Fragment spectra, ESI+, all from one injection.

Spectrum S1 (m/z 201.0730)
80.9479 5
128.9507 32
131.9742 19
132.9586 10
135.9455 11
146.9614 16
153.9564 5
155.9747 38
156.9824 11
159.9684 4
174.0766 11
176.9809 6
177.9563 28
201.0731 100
Likely inorganic or metal-containing ion. Elutes at 10 s.

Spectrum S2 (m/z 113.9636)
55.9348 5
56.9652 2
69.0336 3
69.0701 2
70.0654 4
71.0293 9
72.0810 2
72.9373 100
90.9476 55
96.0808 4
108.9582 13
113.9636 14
Probably not a sample metabolite as such: iron adduct ion, FeC2H4NO+. Elutes at 27 s.

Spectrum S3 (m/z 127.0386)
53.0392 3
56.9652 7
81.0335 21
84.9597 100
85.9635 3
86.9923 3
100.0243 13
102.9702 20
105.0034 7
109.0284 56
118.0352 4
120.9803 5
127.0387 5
Composition C6H7O3+; not identified further. This scan alone may not settle the call. Some main peaks are unassigned, so the spectrum may be mixed. Elutes at 15 s.

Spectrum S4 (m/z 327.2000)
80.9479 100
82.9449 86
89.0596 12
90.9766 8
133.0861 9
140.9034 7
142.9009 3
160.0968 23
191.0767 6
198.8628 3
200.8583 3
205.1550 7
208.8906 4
Best ion formula, uncertain: C14H31O8+. This scan alone may not settle the call. Some main peaks are unassigned, so the spectrum may be mixed. Elutes at 14 s.

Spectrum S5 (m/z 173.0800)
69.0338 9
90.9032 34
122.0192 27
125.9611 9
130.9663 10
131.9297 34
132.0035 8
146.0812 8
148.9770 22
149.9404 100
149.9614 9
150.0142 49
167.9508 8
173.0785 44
Best ion formula, uncertain: C8H13O4+. This spectrum alone may not be enough to confirm it. Some main peaks are unassigned, so the spectrum may be mixed. Elutes at 9 s.

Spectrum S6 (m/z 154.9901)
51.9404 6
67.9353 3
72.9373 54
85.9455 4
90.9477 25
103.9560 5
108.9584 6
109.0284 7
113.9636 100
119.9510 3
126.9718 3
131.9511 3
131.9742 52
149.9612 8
Likely inorganic or metal-containing ion. Elutes at 11 s.

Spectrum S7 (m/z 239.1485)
73.0285 3
84.9598 2
87.0440 2
89.0597 100 C4H9O2+ loss of C6H14O4
90.0630 2
90.9767 4
107.0700 4
133.0858 36 C6H13O3+ loss of C4H10O3
151.0967 3
177.1118 4 C8H17O4+ loss of C2H6O2
193.9301 3
195.1225 16 C8H19O5+ loss of C2H4O
239.1487 6 C10H23O6+ precursor
[M+H]+ of C10H22O6, probably pentaethylene glycol, OCCOCCOCCOCCOCCO. Likely class: Organooxygen compounds. Elutes at 2 s.
Ranked candidates for C10H22O6 [M+H]+: pentaethylene glycol, OCCOCCOCCOCCOCCO, p=87%; none of these, p=13%

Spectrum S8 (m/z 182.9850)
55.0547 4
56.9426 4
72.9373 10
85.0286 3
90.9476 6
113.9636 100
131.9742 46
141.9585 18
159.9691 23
Likely inorganic or metal-containing ion. Elutes at 32 s.

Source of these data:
Source given for the study: environmental samples
Mass spectrometer: Q Exactive
Study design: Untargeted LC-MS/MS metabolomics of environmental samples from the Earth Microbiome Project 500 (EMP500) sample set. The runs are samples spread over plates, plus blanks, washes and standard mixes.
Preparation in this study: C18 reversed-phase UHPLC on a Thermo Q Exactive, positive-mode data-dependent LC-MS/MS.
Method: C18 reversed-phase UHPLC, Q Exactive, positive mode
Project: EMP 500 Metabolomics
Repository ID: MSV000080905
